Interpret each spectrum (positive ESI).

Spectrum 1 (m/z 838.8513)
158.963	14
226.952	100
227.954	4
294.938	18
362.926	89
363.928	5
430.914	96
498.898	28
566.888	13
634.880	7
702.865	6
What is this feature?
Reads as salt cluster ion (C12H8O20F6Na11+). Elutes at 12.2 min.

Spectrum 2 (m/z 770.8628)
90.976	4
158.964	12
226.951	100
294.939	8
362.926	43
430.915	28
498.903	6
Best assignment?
Reads as salt cluster ion (C11H7O18F6Na10+). This scan alone may not settle the call. Elutes at 12.2 min.

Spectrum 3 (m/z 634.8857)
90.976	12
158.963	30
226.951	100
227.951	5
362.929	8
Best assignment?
Reads as inorganic or metal-containing ion. Elutes at 12.2 min.

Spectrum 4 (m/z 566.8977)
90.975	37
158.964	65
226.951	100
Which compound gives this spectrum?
Reads as inorganic or metal-containing ion. Elutes at 12.2 min.

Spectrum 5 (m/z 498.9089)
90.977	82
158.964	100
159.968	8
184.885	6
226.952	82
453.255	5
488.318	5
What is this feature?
Reads as salt cluster ion (C7H3O10F6Na6+). Elutes at 12.2 min.

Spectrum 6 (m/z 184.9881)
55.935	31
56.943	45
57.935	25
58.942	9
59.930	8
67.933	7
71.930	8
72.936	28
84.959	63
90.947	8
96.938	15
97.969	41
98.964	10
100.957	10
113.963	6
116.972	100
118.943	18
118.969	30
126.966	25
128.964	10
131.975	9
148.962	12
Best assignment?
Reads as inorganic or metal-containing ion. Elutes at 12.2 min.

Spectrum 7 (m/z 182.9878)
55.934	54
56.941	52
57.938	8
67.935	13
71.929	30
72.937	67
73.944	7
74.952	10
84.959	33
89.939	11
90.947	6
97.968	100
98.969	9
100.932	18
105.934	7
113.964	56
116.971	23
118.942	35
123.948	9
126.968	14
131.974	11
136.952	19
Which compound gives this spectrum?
Reads as inorganic or metal-containing ion. Elutes at 12.3 min.

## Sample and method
Mass spectrometer: maXis
Run type: blank
Study: IBD Severity Part 2 Human Samples
